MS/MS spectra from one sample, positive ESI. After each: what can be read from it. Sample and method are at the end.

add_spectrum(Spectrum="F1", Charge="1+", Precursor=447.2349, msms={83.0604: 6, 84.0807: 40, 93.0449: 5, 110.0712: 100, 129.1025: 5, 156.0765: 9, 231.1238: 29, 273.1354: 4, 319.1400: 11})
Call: Likely NCCCCC(N)C(=O)NC(Cc1cnc[nH]1)C(=O)NC(Cc1ccc(O)cc1)C(=O)O or a close isomer (C21H30N6O5, [M+H]+). Retention time: 994 s. Collision energy 50.
Ranked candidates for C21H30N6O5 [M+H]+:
- NCCCCC(N)C(=O)NC(Cc1cnc[nH]1)C(=O)NC(Cc1ccc(O)cc1)C(=O)O 73%
- something else 27%
Fragment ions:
- 83.0604 C4H7N2+
- 84.0807 C5H10N+
- 93.0449 C5H5N2+
- 110.0712 C5H8N3+
- 129.1025 C6H13N2O+
- 156.0765 C6H10N3O2+
- 231.1238 C12H15N4O+
- 319.1400 C15H19N4O4+

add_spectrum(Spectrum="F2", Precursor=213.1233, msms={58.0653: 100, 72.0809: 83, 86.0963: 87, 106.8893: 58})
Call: Ion formula probably C10H17N2O3+. Retention time: 993 s. Collision energy 50.
Fragment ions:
- 58.0653 C3H8N+
- 72.0809 C4H10N+
- 86.0963 C5H12N+

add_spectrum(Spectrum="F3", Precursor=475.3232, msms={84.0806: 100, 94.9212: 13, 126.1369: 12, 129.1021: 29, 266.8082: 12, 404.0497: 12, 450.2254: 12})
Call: Formula candidates: C21H43N6O6+ (score 0.15, explains 47%). By mass alone: 129.1021 C6H13N2O+, 84.0806 C5H10N+. Possible markers: 84.0806 (lysine or pipecolate immonium). Retention time: 994 s. Collision energy 50.

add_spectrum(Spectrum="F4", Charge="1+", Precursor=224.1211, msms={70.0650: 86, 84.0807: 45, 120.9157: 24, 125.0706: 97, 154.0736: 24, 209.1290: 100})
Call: By mass alone: 84.0807 C5H10N+, 70.0650 C4H8N+. Possible markers: 84.0807 (lysine or pipecolate immonium), 70.0650 (proline immonium). Retention time: 994 s. Collision energy 50.

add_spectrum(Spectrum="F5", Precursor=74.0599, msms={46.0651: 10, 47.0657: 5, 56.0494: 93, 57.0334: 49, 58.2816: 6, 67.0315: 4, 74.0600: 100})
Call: Likely formula C3H7NO ([M+H]+, ion C3H8NO+). Retention time: 994 s. Collision energy 50.
Ranked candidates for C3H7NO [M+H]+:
- Aminoacetone, CC(=O)CN 39%
- Propanamide, CCC(N)=O 9%
- 2-aminoprop-2-en-1-ol, C=C(N)CO 3%
- something else 49%
Fragment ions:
- 46.0651 C2H8N+
- 56.0494 C3H6N+
- 57.0334 C3H5O+
- 74.0600 precursor

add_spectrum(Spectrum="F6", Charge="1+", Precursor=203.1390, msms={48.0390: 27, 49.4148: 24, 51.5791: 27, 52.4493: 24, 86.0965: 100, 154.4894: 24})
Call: Composition C9H19N2O3+; not identified further. A better scan would help confirm this. Some main peaks are unassigned, so the spectrum may be mixed. Retention time: 993 s. Collision energy 50.

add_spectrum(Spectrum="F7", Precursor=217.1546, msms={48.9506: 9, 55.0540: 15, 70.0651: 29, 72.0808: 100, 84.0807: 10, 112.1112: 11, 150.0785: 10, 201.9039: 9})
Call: Likely formula C10H20N2O3 ([M+H]+, ion C10H21N2O3+). Retention time: 993 s. Collision energy 50.
Ranked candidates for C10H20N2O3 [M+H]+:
- Valylvaline, CC(C)C(N)C(=O)NC(C(=O)O)C(C)C 12%
- something else 88%
Fragment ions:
- 55.0540 C4H7+
- 70.0651 C4H8N+
- 72.0808 C4H10N+
- 84.0807 C5H10N+
- 112.1112 C7H14N+

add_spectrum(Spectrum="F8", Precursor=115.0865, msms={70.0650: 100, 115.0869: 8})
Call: Composition C5H11N2O+; not identified further. Class: Carboxylic acids and derivatives. A better scan would help confirm this. Retention time: 992 s. Collision energy 50.
Ranked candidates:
- Ornithine, NCCCC(N)C(=O)O as [M+H-H2O]+ 30%
- prolinamide, NC(=O)C1CCCN1 as [M+H]+ 8%
- 3-aminopiperidin-2-one, NC1CCCNC1=O as [M+H]+ 4%
- something else 58%
Fragment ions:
- 70.0650 C4H8N+
- 115.0869 precursor

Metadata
Species: Escherichia coli
Instrument: Thermo Orbitrap Exploris 240
Sample: time: 2 h; material: culture supernatant; treatment: untreated growth control; strain: clinical isolate
Study: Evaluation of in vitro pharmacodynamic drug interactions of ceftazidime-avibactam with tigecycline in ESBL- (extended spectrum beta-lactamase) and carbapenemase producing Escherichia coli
